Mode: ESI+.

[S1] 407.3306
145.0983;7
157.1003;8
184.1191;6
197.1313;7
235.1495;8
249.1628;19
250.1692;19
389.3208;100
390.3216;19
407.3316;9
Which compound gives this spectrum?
Mass differences fit H2O to 389.3208. Candidate ion formulas, none certain: C29H43O+, score 0.94. Assuming C29H43O+: peaks explained: 389.3208 C29H41+, 249.1628 C19H21+, 235.1495 C18H19+, 197.1313 C15H17+, 157.1003 C12H13+. Retention 514 s.

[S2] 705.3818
113.0206;18 C3H6NaO3+
183.0633;64 C7H12NaO4+
273.0949;69
274.0975;11
361.2327;14 C20H34NaO4+
467.2243;23
643.3817;42 C35H56NaO9+ (CH2O3 lost)
644.3771;24
661.3911;14 C35H58NaO10+ (CO2 lost)
705.3839;100 precursor
What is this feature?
Ion formula probably C36H58NaO12+. Retention 344 s.

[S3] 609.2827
136.0876;8 C9H12O+•
161.0963;7 C11H13O+
209.1206;5
494.2599;6
495.2652;4
609.2834;100 precursor
Annotation?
[M+Na]+ of C36H42O7; a weak lead is CC(C)(c1ccc(O)cc1)c1ccc(OCC(O)COc2ccc(C(C)(C)c3ccc(OCC(O)CO)cc3)cc2)cc1 or something close to it. Likely class: Benzene and substituted derivatives. Another ion of the same compound would help confirm this. Retention 275 s.

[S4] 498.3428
125.0582;11
156.1021;46 C8H14NO2+
157.0857;26 C8H13O3+
406.2939;100 C24H40NO4+ (C3H8O3 lost)
407.2979;26
438.3211;48 C25H44NO5+ (C2H4O2 lost)
439.3231;16
466.3161;95 C26H44NO6+ (CH4O lost)
467.3190;31
498.3399;23 precursor
Best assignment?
Ion formula probably C27H48NO7+. Retention 345 s.

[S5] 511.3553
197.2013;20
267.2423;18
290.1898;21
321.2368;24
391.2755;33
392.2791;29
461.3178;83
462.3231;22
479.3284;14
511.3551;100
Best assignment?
Mass differences fit CH4O to 479.3284. Candidate ion formulas, none certain: C28H51N2O4S+, score 0.40. Retention 226 s.

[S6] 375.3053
157.1014;4 C12H13+
197.1371;5
221.1321;5 C17H17+
223.1478;5 C17H19+
225.1601;5
235.1472;11 C18H19+
249.1633;27 C19H21+
250.1714;7 C19H22+•
289.1977;5
375.3046;100 precursor
What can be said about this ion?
Ion formula probably C28H39+. Retention 475 s.

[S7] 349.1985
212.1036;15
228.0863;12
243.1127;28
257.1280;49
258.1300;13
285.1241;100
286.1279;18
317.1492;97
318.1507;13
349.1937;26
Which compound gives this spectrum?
No annotation. Retention 179 s.

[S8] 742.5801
121.0657;5 C8H9O+
165.0881;9
233.1882;9
255.2308;100 C16H31O2+
256.2352;13
257.2363;4
277.2131;8
742.5819;41 precursor
Identity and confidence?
Ion formula probably C42H80NO9+. Retention 689 s.
Candidates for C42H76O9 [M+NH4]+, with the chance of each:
CCCCCCCCCCCCCC(=O)OCCOCCOCCOCCOCCOCCOCCOc1ccc(CCCCCCCC)cc1 (in silico) (0.23)
none of these (0.77)

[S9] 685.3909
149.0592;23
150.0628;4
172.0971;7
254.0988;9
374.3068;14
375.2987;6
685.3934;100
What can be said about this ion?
Ion formula probably C37H58NaO10+. Another ion of the same compound would help confirm this. Retention 475 s.

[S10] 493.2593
107.0495;22 C7H7O+
135.0808;100 C9H11O+
136.0836;16
173.0952;9 C12H13O+
209.1168;23 C12H17O3+
267.2430;7
325.1818;12 C21H25O3+
393.2928;8
463.3405;7
493.2584;60 precursor
What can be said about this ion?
Likely formula C30H36O6 ([M+H]+, ion C30H37O6+). Likely class: Benzene and substituted derivatives. Retention 276 s.
Candidates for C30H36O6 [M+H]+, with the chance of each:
C=C(C)c1ccc(OCC(O)COc2ccc(C(C)(C)c3ccc(OCC(O)CO)cc3)cc2)cc1 (in silico) (0.18)
none of these (0.82)

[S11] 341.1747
107.0495;12 C7H7O+
135.0799;58 C9H11O+
136.0836;10
145.0708;7
145.1026;9
158.0703;12
173.0957;100 C12H13O+
174.0997;10
209.1164;39 C12H17O3+
341.1704;12
What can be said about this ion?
Likely formula C21H24O4 ([M+H]+, ion C21H25O4+). Likely class: Benzene and substituted derivatives. Retention 221 s.
Candidates, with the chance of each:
C#CCOc1ccc(C(C)(C)c2ccc(OCC(O)CO)cc2)cc1 as [M+H]+ (0.07)
Bisphenol A (2,3-dihydroxypropyl) glycidyl ether, CC(C)(c1ccc(OCC(O)CO)cc1)c1ccc(OCC2CO2)cc1 as [M+H-H2O]+ (0.07)
none of these (0.86)

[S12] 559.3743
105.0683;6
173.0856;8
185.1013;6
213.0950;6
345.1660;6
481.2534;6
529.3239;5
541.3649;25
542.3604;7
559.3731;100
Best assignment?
Mass differences fit H2O to 541.3649. Retention 186 s.

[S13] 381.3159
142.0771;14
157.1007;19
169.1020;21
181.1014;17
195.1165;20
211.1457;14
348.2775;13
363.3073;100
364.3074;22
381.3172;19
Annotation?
Composition C27H41O+; not identified further. Another ion of the same compound would help confirm this. Retention 465 s.

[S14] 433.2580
107.0479;8
135.0809;85 C9H11O+
136.0848;5
191.1074;5 C12H15O2+
209.1173;100 C12H17O3+
210.1202;11
265.1785;28 C16H25O3+
266.1821;12
341.1684;5
433.2545;4 precursor
What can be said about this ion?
Tentatively CCCCOCC(O)COc1ccc(C(C)(C)c2ccc(OCC(O)CO)cc2)cc1 (C25H36O6, [M+H]+). Likely class: Benzene and substituted derivatives. Retention 224 s.
Candidates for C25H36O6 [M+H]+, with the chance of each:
CCCCOCC(O)COc1ccc(C(C)(C)c2ccc(OCC(O)CO)cc2)cc1 (0.52)
CC(C)COCC(O)COc1ccc(C(C)(C)c2ccc(OCC(O)CO)cc2)cc1 (in silico) (0.03)
none of these (0.45)

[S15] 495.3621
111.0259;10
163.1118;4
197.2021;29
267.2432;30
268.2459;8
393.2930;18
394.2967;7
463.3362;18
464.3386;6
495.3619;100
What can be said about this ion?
Mass differences fit CH4O to 463.3362. Candidate ion formulas, none certain: C28H51N2O3S+, score 0.20. Retention 257 s.

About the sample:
Organism: Cyanobacteria
MS platform: maXis
Study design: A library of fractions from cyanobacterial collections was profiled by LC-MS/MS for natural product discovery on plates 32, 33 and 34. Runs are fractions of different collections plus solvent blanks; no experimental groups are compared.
Project: Cyanobacteria Plate 32 33 34
